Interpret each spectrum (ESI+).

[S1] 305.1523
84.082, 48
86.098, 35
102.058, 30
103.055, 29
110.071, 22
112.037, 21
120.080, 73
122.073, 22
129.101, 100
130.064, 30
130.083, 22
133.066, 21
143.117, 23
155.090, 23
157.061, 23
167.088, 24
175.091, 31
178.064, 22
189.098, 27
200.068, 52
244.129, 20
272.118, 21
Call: Small ions: 103.055 C8H7+. Observed at 1.2 min.

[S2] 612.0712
95.025, 10
112.051, 38 C4H6N3O+
113.054, 11
162.063, 9
163.074, 8
178.060, 29 C8H8N3O2+
190.058, 16
227.071, 12
231.044, 9
274.974, 9
288.036, 54
306.046, 100
307.050, 10
368.005, 23
369.010, 10
386.013, 67
387.020, 9
388.022, 12
485.207, 12
500.050, 12
594.058, 10
612.077, 13 C18H24N5O15P2+ precursor
Call: Tentative composition C18H24N5O15P2+. Class: Pyrimidine nucleotides. Confidence 0.68. Observed at 1.6 min.

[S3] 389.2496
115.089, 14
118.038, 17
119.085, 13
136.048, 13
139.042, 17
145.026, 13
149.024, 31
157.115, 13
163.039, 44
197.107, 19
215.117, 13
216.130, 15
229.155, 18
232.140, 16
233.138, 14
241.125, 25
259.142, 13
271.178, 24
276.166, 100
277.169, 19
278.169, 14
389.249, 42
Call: No annotation. Observed at 2.4 min.

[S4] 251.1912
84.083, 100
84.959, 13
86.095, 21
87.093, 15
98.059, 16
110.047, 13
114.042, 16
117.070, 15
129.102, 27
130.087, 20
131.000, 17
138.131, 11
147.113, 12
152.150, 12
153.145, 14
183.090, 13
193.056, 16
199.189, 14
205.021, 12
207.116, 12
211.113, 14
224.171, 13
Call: Small ions: 87.093 C4H11N2+. Observed at 2.7 min.

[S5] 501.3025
84.082, 24
129.102, 14
136.075, 9
159.078, 7
169.097, 9 C8H13N2O2+
171.110, 7
185.129, 13 C9H17N2O2+
186.122, 22
187.125, 9
199.108, 11 C9H15N2O3+
212.101, 7
215.138, 100
216.138, 15 C14H18NO+
259.175, 7 C11H23N4O3+
269.162, 10
281.148, 9
287.169, 31 C7H23N6O6+
288.172, 7
316.183, 11 C9H26N5O7+
355.194, 8 C11H27N6O7+
483.290, 14 C22H39N6O6+ (loss of H2O)
501.301, 38 C22H41N6O7+ precursor
Call: Likely formula C22H40N6O7 ([M+H]+, ion C22H41N6O7+). Confidence 0.75. Observed at 3.3 min.

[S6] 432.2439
87.102, 5
114.091, 8 C6H12NO+
117.106, 6
129.103, 11
130.050, 60 C5H8NO3+
130.088, 16
147.076, 70 C5H11N2O3+
147.113, 12 C6H15N2O2+
155.081, 6 C7H11N2O2+
157.133, 15
158.150, 6
159.112, 100
160.114, 12
185.128, 10 C9H17N2O2+
185.164, 7 C10H21N2O+
187.107, 41 C8H15N2O3+
197.126, 6 C5H17N4O4+
213.155, 6
229.115, 5 C5H17N4O6+
246.144, 40 C10H20N3O4+
246.179, 14
430.298, 8
Call: Likely formula C18H33N5O7 ([M+H]+, ion C18H34N5O7+). This scan alone may not settle the call. Confidence 0.77. Observed at 3.4 min.
Structure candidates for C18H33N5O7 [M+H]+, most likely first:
  CC(C)CC(NC(=O)C(C)NC(=O)C(N)CCC(N)=O)C(=O)NC(C(=O)O)C(C)O (in silico) 9%
  CCC(C)C(NC(=O)C(C)NC(=O)C(N)CCC(N)=O)C(=O)NC(C(=O)O)C(C)O (in silico) 3%
  other 88%

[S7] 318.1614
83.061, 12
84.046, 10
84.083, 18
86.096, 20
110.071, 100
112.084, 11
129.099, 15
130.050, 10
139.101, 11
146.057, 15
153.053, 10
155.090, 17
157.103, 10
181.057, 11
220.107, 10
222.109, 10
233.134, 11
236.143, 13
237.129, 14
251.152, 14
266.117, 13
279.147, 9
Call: Small ions: 86.096 C5H12N+, 83.061 C4H7N2+. Often a marker: 86.096 (leucine or isoleucine immonium); isomers are possible. Observed at 3.5 min.

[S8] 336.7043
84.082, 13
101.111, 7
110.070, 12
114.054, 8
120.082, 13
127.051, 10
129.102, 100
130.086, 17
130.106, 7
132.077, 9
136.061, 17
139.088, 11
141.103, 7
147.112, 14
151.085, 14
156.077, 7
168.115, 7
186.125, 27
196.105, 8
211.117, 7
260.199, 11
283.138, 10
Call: Unassigned. Observed at 3.6 min.

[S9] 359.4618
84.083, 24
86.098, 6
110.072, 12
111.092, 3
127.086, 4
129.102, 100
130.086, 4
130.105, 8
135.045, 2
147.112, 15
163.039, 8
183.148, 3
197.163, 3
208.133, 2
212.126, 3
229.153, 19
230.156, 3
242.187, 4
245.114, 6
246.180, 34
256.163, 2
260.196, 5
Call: Small ions: 147.112 C6H15N2O2+, 86.098 C5H12N+. Observed at 3.9 min.

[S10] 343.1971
86.097, 11 C5H12N+
103.054, 6 C8H7+
110.072, 15 C5H8N3+
120.083, 9
123.042, 7
129.101, 34
135.043, 16 C6H5N3O+•
136.075, 8 C8H10NO+
145.028, 17 C9H5O2+
155.118, 7 C8H15N2O+
163.039, 100 C9H7O3+
164.039, 7
177.080, 8
181.049, 9 C9H9O4+
195.114, 6 C10H15N2O2+
198.125, 7 C9H16N3O2+
207.117, 7
225.096, 7
226.117, 6
234.131, 7
244.130, 10 C10H18N3O4+ (loss of C5H9NO)
254.118, 8
Call: Tentative composition C15H27N4O5+. This spectrum alone may not be enough to confirm it. Confidence 0.54. Observed at 4.2 min.

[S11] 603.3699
86.096, 31 C5H12N+
129.101, 47
147.111, 24
163.038, 34
166.083, 24 C4H12N3O4+
167.077, 24
188.069, 29
195.075, 39
213.086, 84 C9H13N2O4+
213.166, 30
231.098, 50
245.114, 26
260.196, 34
271.058, 34
288.120, 56 C11H18N3O6+
319.149, 39
326.170, 71
344.176, 44 C10H26N5O8+
365.251, 27
454.270, 25 C26H36N3O4+
601.354, 27
603.370, 100 C27H51N6O9+ precursor
Call: Tentative composition C27H51N6O9+. Confidence 0.68. Observed at 4.2 min.

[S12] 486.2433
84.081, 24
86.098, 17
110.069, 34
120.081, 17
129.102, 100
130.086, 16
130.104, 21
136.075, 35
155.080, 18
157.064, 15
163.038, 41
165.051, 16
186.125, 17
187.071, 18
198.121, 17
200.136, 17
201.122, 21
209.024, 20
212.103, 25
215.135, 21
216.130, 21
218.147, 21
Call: Small ions: 84.081 C5H10N+. Often a marker: 84.081 (lysine or pipecolate immonium); isomers are possible. Observed at 4.4 min.

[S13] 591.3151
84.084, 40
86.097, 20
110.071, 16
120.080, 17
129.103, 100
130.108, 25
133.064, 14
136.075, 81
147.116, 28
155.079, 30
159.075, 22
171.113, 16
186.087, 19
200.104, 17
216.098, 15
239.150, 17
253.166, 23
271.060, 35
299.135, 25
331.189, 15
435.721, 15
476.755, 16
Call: Small ions: 86.097 C5H12N+. Often a marker: 86.097 (leucine or isoleucine immonium); isomers are possible. Observed at 5.0 min.

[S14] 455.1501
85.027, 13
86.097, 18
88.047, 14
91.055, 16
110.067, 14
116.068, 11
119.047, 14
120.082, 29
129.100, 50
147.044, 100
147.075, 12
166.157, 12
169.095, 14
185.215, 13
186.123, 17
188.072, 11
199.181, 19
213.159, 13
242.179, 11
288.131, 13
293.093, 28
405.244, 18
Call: Small ions: 91.055 C7H7+, 86.097 C5H12N+. Often a marker: 91.055 (benzyl or tropylium), 86.097 (leucine or isoleucine immonium); isomers are possible. Observed at 5.4 min.

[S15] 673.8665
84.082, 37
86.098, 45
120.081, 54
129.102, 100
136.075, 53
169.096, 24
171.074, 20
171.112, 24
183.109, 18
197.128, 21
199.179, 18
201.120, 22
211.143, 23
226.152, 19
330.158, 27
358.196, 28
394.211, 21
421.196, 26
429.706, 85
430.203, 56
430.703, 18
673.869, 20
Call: Unassigned. Observed at 5.6 min.

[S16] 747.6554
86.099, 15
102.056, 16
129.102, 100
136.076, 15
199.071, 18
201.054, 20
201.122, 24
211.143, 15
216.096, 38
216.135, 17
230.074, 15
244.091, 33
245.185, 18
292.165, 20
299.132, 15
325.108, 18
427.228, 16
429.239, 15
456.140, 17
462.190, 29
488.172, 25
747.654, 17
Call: Small ions: 136.076 C8H10NO+. Observed at 5.9 min.

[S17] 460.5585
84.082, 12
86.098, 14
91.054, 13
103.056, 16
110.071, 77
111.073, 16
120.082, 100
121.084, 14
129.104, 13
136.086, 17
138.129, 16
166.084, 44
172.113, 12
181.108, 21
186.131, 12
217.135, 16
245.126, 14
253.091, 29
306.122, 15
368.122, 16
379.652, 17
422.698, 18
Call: Small ions: 172.113 C12H14N+, 138.129 C9H16N+, 91.054 C7H7+, 84.082 C5H10N+. Observed at 6.0 min.

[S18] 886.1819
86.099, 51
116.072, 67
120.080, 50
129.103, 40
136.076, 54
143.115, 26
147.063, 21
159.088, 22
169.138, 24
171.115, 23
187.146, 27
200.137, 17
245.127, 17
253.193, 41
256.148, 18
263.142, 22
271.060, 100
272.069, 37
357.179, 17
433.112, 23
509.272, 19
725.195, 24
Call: Small ions: 116.072 C5H10NO2+. Observed at 6.5 min.

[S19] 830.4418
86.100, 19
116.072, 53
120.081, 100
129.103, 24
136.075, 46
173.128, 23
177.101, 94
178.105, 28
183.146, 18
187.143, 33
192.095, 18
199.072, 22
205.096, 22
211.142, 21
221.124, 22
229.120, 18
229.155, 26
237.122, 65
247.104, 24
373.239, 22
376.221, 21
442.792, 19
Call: Small ions: 116.072 C5H10NO2+. Observed at 6.8 min.

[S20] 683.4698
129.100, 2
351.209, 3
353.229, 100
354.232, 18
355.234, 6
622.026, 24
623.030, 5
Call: Tentative composition C36H68NaO10+. Confidence 0.52. Observed at 7.0 min.

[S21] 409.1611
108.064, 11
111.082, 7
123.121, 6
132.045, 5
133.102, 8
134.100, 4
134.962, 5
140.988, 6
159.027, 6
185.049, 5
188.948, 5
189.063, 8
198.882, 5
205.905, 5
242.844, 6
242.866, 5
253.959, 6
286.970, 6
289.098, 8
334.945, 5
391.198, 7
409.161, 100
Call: Tentative composition C22H26NaO6+. Another ion of the same compound would help confirm this. Observed at 7.5 min.

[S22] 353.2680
93.073, 50
95.087, 28
105.071, 17
107.087, 68
109.101, 38 C8H13+
119.087, 22
121.101, 44 C9H13+
123.116, 27 C9H15+
131.085, 45 C10H11+
133.101, 24 C10H13+
135.116, 68 C10H15+
145.100, 25 C11H13+
147.115, 27
149.131, 50 C11H17+
159.116, 29 C12H15+
161.131, 19
173.134, 28 C13H17+
187.146, 34
201.164, 19
243.212, 31 C18H27+
244.209, 23
261.220, 100 C18H29O+ (loss of C3H8O3)
Call: Likely the lipid MG 18:3 (C21H36O4, [M+H]+). Confidence 0.81. Observed at 8.1 min.

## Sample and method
Source: Solanum tuberosum
Mass spectrometer: maXis Impact
Treatment: Baked
Method: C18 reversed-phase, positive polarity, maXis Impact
Material: potato tuber
Strain: Mountain Rose
Flesh color: Red
Data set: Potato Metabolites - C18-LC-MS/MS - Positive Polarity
